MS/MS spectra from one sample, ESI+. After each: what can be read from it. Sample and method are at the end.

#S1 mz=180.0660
105.032 100 C7H5O+ loss of C2H5NO2
180.067 20
106.033 11
106.570 5
Best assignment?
Ion formula C9H10NO3+; adduct and structure open. A better scan would help confirm this. Eluted at 125 s.

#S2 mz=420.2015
420.201 100 C22H30NO7+ (precursor)
244.170 16 C16H22NO+
199.111 6 C14H15O+
245.169 4
201.127 3 C14H17O+
405.125 2
323.024 2
165.086 1
169.068 1 C5H13O6+
227.139 1
Identity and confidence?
Ion C22H30NO7+, likely [M+H]+ of C22H29NO7; structure open. A better scan would help confirm this. Eluted at 129 s.
Ranked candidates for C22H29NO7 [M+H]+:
  0.35 O=C(O)C1OC(Oc2ccc3c(c2)C24CCCCC2C(C3)NCC4)C(O)C(O)C1O
  0.09 O=C(O)C1OC(Oc2ccc3c(c2)C24CCNC(CC2)CC4CC3)C(O)C(O)C1O
  0.56 other

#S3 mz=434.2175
434.217 100 C23H32NO7+ (precursor)
258.185 25 C17H24NO+
259.188 6
199.112 1 C14H15O+
202.131 1
201.128 1
219.115 1
389.452 1
372.956 1
416.102 1
What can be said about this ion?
[M+H]+ of C23H31NO7; a weak lead is dextrorphan O-glucuronide, CN1CCC23CCCCC2C1Cc1ccc(OC2OC(C(=O)O)C(O)C(O)C2O)cc13 or something close to it. Class: Morphinans. Eluted at 131 s.
Ranked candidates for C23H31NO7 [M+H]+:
  0.68 dextrorphan O-glucuronide, CN1CCC23CCCCC2C1Cc1ccc(OC2OC(C(=O)O)C(O)C(O)C2O)cc13
  0.03 C[N+]1(C2OC(C(=O)[O-])C(O)C(O)C2O)CCC23CCCCC2C1Cc1ccc(O)cc13 (in silico)
  0.29 other

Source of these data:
Species: Homo sapiens
Acquired on: maXis
Study: DrugMetabolism
